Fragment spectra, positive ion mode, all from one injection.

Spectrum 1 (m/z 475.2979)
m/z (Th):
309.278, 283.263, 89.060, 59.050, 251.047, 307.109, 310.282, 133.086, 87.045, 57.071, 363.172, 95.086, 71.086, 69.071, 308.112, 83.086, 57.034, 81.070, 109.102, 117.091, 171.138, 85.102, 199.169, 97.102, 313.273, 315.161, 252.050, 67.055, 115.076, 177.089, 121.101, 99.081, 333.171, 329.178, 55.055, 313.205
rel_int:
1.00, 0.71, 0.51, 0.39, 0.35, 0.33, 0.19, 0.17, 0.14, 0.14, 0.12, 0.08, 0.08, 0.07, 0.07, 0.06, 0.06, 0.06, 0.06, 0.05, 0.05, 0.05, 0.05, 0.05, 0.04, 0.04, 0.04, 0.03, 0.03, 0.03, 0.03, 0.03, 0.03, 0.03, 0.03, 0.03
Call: Small ions: 117.091 C6H13O2+, 109.102 C8H13+, 95.086 C7H11+, 89.060 C4H9O2+, 87.045 C4H7O2+, 83.086 C6H11+, 81.070 C6H9+, 71.086 C5H11+, 69.071 C5H9+, 59.050 C3H7O+, 57.071 C4H9+, 57.034 C3H5O+. Often a marker: 89.060 (polyethylene glycol unit); isomers are possible. No confident formula. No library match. tR 38.1 min.

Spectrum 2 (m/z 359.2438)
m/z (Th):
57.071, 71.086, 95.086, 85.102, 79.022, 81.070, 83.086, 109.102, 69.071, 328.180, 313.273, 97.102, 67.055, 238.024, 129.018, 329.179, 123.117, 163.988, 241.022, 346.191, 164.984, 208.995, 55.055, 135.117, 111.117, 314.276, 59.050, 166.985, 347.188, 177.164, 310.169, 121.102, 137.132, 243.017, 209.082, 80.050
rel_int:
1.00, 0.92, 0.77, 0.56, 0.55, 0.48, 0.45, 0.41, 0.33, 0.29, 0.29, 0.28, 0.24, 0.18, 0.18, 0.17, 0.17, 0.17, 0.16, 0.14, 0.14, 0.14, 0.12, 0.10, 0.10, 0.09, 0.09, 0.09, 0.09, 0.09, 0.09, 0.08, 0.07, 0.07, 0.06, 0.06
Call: Small ions: 123.117 C9H15+, 121.102 C9H13+, 111.117 C8H15+, 109.102 C8H13+, 97.102 C7H13+, 95.086 C7H11+, 85.102 C6H13+, 83.086 C6H11+, 81.070 C6H9+, 80.050 C5H6N+, 71.086 C5H11+, 69.071 C5H9+, 67.055 C5H7+, 59.050 C3H7O+, 57.071 C4H9+, 55.055 C4H7+. No confident formula. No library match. tR 38.3 min.

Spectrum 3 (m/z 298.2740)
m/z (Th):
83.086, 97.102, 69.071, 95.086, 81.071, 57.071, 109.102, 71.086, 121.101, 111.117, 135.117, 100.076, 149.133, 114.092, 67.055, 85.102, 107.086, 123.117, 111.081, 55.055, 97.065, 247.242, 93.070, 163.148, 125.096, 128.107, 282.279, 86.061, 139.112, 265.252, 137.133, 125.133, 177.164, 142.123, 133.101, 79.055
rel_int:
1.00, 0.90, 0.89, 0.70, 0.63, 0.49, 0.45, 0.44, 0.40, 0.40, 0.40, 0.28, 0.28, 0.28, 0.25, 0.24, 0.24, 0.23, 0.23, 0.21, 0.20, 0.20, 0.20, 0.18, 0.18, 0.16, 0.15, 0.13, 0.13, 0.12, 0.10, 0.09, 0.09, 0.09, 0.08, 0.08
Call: Small ions: 125.133 C9H17+, 125.096 C8H13O+, 123.117 C9H15+, 114.092 C6H12NO+, 111.117 C8H15+, 111.081 C7H11O+, 109.102 C8H13+, 100.076 C5H10NO+, 97.102 C7H13+, 97.065 C6H9O+, 95.086 C7H11+, 93.070 C7H9+, 86.061 C4H8NO+, 85.102 C6H13+, 83.086 C6H11+, 81.071 C6H9+, 79.055 C6H7+, 71.086 C5H11+, 69.071 C5H9+, 67.055 C5H7+, 57.071 C4H9+, 55.055 C4H7+. No confident formula. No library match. tR 38.4 min.

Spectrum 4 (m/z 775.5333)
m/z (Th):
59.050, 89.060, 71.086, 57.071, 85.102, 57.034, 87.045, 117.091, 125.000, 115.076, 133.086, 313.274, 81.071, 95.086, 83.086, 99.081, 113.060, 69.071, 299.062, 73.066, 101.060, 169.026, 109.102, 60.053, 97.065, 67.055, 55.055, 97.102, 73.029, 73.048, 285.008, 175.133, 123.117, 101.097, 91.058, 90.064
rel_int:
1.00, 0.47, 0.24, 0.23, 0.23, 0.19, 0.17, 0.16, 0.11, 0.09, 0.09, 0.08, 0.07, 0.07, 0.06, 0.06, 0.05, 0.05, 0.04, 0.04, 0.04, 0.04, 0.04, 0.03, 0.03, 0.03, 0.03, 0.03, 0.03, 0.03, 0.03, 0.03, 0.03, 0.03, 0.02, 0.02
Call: Small ions: 117.091 C6H13O2+, 115.076 C6H11O2+, 113.060 C6H9O2+, 99.081 C6H11O+, 95.086 C7H11+, 89.060 C4H9O2+, 87.045 C4H7O2+, 85.102 C6H13+, 83.086 C6H11+, 81.071 C6H9+, 71.086 C5H11+, 59.050 C3H7O+, 57.071 C4H9+, 57.034 C3H5O+. Often a marker: 89.060 (polyethylene glycol unit); isomers are possible. No confident formula. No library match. tR 38.1 min.

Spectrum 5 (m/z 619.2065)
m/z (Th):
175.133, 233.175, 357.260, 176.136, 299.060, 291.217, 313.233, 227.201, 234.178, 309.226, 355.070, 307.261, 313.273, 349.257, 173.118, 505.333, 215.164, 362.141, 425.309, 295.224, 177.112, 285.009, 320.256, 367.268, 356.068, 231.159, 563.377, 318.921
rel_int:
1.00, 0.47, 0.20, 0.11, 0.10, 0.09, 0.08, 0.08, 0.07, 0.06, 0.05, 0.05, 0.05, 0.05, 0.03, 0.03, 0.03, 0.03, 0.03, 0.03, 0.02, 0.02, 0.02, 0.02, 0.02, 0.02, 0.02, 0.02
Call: No confident formula. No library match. tR 38.1 min.

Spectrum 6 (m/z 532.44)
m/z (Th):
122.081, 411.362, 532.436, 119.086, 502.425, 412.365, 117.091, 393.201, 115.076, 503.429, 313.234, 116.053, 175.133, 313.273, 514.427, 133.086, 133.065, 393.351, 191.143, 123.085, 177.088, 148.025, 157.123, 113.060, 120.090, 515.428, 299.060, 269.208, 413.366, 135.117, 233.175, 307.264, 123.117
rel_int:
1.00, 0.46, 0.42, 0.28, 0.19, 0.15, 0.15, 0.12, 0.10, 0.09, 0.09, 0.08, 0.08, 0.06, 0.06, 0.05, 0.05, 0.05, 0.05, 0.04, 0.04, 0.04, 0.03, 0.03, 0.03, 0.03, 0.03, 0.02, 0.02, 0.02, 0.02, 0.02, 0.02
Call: Small ions: 122.081 C4H12NO3+, 119.086 C9H11+, 117.091 C6H13O2+, 115.076 C6H11O2+. No confident formula. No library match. tR 38.1 min.

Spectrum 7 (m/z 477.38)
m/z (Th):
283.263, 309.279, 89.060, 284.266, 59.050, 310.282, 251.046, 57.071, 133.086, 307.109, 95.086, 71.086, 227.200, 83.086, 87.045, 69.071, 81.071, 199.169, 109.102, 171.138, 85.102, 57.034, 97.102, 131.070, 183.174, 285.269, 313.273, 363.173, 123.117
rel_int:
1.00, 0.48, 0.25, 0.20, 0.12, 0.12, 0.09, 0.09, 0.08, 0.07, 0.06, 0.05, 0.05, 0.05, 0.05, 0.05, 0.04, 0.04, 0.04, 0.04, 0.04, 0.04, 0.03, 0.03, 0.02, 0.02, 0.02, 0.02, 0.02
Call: Small ions: 95.086 C7H11+, 89.060 C4H9O2+, 71.086 C5H11+, 59.050 C3H7O+, 57.071 C4H9+. Often a marker: 89.060 (polyethylene glycol unit); isomers are possible. No confident formula. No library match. tR 38.3 min.

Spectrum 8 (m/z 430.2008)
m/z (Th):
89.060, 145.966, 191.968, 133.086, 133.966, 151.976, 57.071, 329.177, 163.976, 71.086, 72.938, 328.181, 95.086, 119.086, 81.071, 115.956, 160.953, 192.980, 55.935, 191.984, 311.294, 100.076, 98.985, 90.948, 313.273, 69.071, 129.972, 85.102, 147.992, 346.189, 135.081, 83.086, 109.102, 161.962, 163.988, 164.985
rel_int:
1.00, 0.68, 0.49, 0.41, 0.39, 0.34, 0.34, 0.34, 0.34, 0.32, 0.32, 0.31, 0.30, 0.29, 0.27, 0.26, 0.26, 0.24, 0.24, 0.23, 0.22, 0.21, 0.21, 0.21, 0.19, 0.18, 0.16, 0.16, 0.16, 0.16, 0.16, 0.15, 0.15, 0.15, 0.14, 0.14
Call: Small ions: 135.081 C9H11O+, 119.086 C9H11+, 109.102 C8H13+, 100.076 C5H10NO+, 95.086 C7H11+, 89.060 C4H9O2+, 85.102 C6H13+, 83.086 C6H11+, 81.071 C6H9+, 71.086 C5H11+, 69.071 C5H9+, 57.071 C4H9+. Often a marker: 89.060 (polyethylene glycol unit); isomers are possible. No confident formula. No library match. tR 38.3 min.

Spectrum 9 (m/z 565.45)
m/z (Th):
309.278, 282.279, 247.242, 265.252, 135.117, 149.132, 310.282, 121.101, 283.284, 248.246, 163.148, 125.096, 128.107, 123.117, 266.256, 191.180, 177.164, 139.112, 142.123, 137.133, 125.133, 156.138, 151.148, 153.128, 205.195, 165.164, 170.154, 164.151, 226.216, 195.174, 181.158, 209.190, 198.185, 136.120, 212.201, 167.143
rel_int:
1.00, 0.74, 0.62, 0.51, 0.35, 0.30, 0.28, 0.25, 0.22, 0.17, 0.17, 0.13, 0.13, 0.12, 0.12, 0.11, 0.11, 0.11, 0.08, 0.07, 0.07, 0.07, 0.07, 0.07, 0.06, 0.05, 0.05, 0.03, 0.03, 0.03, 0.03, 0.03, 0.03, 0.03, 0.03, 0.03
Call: Small ions: 137.133 C10H17+, 125.133 C9H17+, 125.096 C8H13O+, 123.117 C9H15+, 121.101 C9H13+. No confident formula. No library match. tR 38.4 min.

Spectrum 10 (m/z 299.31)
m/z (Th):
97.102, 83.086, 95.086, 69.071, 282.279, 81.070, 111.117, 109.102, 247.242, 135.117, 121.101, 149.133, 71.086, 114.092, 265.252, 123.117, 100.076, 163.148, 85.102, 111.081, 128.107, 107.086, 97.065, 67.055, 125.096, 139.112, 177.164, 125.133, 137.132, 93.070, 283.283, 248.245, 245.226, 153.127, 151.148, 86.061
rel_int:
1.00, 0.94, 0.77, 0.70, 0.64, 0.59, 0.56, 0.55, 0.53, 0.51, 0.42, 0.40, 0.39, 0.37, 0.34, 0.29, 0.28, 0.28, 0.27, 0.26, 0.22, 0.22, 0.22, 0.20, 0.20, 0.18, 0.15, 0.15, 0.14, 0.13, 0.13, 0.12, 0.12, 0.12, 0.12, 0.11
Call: Small ions: 97.102 C7H13+, 97.065 C6H9O+, 95.086 C7H11+, 93.070 C7H9+, 86.061 C4H8NO+, 85.102 C6H13+, 83.086 C6H11+, 81.070 C6H9+, 71.086 C5H11+, 69.071 C5H9+, 67.055 C5H7+. No confident formula. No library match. tR 38.4 min.

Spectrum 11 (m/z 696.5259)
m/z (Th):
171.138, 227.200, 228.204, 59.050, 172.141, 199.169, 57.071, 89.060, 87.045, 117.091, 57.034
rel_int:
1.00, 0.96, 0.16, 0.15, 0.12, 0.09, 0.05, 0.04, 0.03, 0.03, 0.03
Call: Small ions: 59.050 C3H7O+, 57.071 C4H9+. No confident formula. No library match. tR 38.4 min.

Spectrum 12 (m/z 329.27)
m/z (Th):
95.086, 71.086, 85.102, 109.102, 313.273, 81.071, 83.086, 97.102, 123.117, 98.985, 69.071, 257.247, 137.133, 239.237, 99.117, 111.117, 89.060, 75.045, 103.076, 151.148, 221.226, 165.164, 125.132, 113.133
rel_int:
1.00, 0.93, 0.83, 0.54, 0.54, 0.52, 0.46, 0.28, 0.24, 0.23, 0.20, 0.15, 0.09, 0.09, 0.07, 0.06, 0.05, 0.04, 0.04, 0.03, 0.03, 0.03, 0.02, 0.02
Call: Small ions: 137.133 C10H17+, 123.117 C9H15+, 111.117 C8H15+, 109.102 C8H13+, 99.117 C7H15+, 97.102 C7H13+, 95.086 C7H11+, 89.060 C4H9O2+, 85.102 C6H13+, 83.086 C6H11+, 81.071 C6H9+, 71.086 C5H11+, 69.071 C5H9+. No confident formula. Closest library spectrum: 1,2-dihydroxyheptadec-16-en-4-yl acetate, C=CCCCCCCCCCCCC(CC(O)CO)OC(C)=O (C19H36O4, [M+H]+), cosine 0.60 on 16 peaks; too weak to name it. tR 38.2 min.

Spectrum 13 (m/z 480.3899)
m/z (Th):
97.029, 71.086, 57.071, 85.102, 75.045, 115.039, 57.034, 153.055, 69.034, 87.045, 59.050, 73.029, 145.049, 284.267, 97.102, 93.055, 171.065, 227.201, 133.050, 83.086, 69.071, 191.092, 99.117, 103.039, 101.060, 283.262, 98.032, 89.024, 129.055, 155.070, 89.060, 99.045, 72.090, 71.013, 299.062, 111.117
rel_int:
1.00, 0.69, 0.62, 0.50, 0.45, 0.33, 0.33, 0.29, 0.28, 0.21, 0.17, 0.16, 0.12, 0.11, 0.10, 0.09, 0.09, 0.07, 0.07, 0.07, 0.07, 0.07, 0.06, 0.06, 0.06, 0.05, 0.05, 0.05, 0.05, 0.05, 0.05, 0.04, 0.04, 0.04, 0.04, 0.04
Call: Small ions: 115.039 C5H7O3+, 103.039 C4H7O3+, 101.060 C5H9O2+, 99.117 C7H15+, 97.102 C7H13+, 97.029 C5H5O2+, 93.055 C3H9O3+, 87.045 C4H7O2+, 85.102 C6H13+, 83.086 C6H11+, 75.045 C3H7O2+, 73.029 C3H5O2+, 71.086 C5H11+, 69.071 C5H9+, 69.034 C4H5O+, 59.050 C3H7O+, 57.071 C4H9+, 57.034 C3H5O+. No confident formula. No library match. tR 38.3 min.

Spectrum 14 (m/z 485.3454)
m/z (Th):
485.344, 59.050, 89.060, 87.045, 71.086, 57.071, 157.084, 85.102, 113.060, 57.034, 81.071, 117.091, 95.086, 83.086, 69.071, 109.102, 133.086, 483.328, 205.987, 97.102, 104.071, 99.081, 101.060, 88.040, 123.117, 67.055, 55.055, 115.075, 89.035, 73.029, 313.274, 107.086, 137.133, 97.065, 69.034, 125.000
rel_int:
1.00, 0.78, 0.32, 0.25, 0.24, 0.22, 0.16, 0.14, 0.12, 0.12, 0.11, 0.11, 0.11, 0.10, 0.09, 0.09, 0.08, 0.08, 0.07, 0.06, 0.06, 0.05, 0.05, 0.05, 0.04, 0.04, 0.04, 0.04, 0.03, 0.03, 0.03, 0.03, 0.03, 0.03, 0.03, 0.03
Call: Small ions: 123.117 C9H15+, 117.091 C6H13O2+, 113.060 C6H9O2+, 109.102 C8H13+, 104.071 C4H10NO2+, 101.060 C5H9O2+, 99.081 C6H11O+, 97.102 C7H13+, 95.086 C7H11+, 89.060 C4H9O2+, 88.040 C3H6NO2+, 87.045 C4H7O2+, 85.102 C6H13+, 83.086 C6H11+, 81.071 C6H9+, 71.086 C5H11+, 69.071 C5H9+, 67.055 C5H7+, 59.050 C3H7O+, 57.071 C4H9+, 57.034 C3H5O+. Often a marker: 89.060 (polyethylene glycol unit); isomers are possible. No confident formula. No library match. tR 38.3 min.

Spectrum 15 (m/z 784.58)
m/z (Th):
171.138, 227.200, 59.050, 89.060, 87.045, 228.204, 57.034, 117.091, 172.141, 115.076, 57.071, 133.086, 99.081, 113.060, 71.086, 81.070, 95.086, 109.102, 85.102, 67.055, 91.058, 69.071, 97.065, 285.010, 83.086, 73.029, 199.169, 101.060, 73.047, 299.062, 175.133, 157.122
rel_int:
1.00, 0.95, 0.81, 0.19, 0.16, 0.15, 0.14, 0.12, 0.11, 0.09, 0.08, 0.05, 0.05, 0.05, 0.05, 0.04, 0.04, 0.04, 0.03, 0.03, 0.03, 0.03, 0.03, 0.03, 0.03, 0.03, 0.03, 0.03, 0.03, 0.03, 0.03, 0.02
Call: Small ions: 117.091 C6H13O2+, 115.076 C6H11O2+, 99.081 C6H11O+, 89.060 C4H9O2+, 87.045 C4H7O2+, 59.050 C3H7O+, 57.071 C4H9+, 57.034 C3H5O+. Often a marker: 89.060 (polyethylene glycol unit); isomers are possible. No confident formula. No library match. tR 38.4 min.

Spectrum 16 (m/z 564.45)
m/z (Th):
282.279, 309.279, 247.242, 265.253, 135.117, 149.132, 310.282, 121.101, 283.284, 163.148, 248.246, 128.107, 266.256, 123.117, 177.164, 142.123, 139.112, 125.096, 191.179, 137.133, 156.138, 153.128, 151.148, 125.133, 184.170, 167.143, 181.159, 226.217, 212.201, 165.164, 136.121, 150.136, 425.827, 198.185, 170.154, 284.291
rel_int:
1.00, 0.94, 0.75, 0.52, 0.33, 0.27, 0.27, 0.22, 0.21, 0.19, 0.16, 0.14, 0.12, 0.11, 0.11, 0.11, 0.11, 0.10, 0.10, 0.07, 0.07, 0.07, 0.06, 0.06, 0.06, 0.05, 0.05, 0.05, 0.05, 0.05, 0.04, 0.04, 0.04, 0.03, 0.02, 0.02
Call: Small ions: 151.148 C11H19+, 137.133 C10H17+, 135.117 C10H15+, 125.133 C9H17+, 125.096 C8H13O+, 123.117 C9H15+, 121.101 C9H13+. No confident formula. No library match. tR 38.2 min.

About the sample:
Sample origin: Theonella swinhoei
Instrument: Q Exactive
Preparation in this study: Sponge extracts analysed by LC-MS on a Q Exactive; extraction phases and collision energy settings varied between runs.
Title: Theonella swinhoei (white chemotype)
